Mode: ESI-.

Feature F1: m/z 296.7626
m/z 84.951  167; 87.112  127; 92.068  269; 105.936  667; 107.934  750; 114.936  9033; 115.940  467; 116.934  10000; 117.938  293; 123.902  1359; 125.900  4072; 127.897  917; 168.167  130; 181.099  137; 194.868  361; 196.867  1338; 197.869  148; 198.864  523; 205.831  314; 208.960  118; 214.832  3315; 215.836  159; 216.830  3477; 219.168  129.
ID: Likely inorganic or metal-containing ion. Confidence 0.80. Observed at 31.6 min. Energy setting: 77.

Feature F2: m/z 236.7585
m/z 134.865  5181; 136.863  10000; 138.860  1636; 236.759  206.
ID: Likely inorganic or metal-containing ion. Confidence 0.80. Observed at 31.6 min. Energy setting: 77.

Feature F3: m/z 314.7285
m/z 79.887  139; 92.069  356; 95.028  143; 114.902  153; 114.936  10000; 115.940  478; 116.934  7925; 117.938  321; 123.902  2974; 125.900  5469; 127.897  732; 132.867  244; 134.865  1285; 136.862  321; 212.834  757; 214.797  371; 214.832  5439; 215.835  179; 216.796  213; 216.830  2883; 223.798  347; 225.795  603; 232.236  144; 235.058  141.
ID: Likely inorganic or metal-containing ion. Confidence 0.80. Observed at 31.6 min. Energy setting: 77.

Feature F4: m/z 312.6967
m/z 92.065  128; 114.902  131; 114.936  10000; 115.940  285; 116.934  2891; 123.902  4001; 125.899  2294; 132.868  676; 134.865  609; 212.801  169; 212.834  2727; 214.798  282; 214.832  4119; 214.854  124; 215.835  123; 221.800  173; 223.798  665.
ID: Likely inorganic or metal-containing ion. Confidence 0.80. The spectrum may be mixed. Observed at 31.6 min. Energy setting: 77.

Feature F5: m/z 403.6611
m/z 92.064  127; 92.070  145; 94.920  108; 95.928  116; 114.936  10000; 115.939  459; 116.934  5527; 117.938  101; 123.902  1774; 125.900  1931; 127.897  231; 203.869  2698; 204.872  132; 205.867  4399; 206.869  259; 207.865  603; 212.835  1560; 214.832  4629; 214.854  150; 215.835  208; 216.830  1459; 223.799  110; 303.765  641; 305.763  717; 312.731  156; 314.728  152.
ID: Likely inorganic or metal-containing ion. Confidence 0.80. Observed at 31.6 min. Energy setting: 77.

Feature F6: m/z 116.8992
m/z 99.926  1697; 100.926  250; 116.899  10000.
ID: Likely inorganic or metal-containing ion. Confidence 0.80. Observed at 31.7 min. Energy setting: 77.

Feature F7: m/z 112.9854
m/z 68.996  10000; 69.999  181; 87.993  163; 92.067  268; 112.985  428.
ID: Tentatively Trifluoroacetic acid, O=C(O)C(F)(F)F (C2HF3O2, [M-H]-). Likely class: Carboxylic acids and derivatives. Confidence 0.60. Observed at 31.7 min. Energy setting: 77.
Fragment ions: 68.996 = CF3- loss of CO2 | 112.985 = precursor
Ranked candidates for C2HF3O2 [M-H]-: Trifluoroacetic acid, O=C(O)C(F)(F)F, p=60% | 2,2-difluoro-2-hydroxyacetyl fluoride, O=C(F)C(O)(F)F, p=7% | difluoromethyl carbonofluoridate, O=C(F)OC(F)F, p=4% | something else, p=29%

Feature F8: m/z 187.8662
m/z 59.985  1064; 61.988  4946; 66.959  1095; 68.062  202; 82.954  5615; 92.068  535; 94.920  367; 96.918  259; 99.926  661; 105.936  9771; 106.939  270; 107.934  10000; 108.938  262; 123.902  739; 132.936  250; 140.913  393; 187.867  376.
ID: Likely inorganic or metal-containing ion. Confidence 0.80. Observed at 31.7 min. Energy setting: 77.

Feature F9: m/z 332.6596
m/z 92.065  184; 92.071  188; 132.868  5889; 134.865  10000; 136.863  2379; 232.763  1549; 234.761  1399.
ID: Likely inorganic or metal-containing ion. Confidence 0.80. Observed at 31.7 min. Energy setting: 77.

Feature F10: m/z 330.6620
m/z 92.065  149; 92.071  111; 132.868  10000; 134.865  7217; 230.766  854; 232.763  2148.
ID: Likely inorganic or metal-containing ion. Confidence 0.80. Observed at 31.7 min. Energy setting: 77.

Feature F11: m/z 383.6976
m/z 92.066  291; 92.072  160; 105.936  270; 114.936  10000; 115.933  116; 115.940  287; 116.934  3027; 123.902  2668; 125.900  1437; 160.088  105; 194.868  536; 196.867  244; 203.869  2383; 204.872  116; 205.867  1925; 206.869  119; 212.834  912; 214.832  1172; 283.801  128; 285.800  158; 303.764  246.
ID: Likely inorganic or metal-containing ion. Confidence 0.80. Observed at 31.7 min. Energy setting: 77.

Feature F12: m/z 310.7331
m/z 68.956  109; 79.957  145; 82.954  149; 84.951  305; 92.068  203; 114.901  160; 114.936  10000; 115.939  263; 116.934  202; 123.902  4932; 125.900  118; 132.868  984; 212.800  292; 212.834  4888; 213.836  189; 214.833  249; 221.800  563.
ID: Likely inorganic or metal-containing ion. Confidence 0.80. Observed at 31.7 min. Energy setting: 77.

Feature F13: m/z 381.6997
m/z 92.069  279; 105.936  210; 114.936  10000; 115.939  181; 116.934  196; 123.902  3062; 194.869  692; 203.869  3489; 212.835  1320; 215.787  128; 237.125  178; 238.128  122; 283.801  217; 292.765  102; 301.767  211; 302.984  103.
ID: Likely inorganic or metal-containing ion. Confidence 0.80. Observed at 31.7 min. Energy setting: 77.

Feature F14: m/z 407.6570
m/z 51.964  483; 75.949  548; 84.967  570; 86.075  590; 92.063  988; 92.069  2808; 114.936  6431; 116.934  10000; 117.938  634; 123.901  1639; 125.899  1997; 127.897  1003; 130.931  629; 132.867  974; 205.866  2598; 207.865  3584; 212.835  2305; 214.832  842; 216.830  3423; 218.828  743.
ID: Likely inorganic or metal-containing ion. Confidence 0.80. Observed at 31.7 min. Energy setting: 77.

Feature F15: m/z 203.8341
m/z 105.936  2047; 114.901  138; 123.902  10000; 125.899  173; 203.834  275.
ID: Likely inorganic or metal-containing ion. Confidence 0.80. Observed at 31.7 min. Energy setting: 77.

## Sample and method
Instrument: Thermo Q Exactive Orbitrap
Method: MS/MS negative mode
Run type: pooled QC
Sample metadata: chromatography: HILIC; SeQuant ZIC-pHILIC (150 x 4.2 mm, 5 um); material: Cultured cells
Dataset: Chemoresistant Cancer Cell Lines are Characterized by Migratory, Amino Acid Metabolism, Protein Catabolism and IFN1 Signalling Perturbations
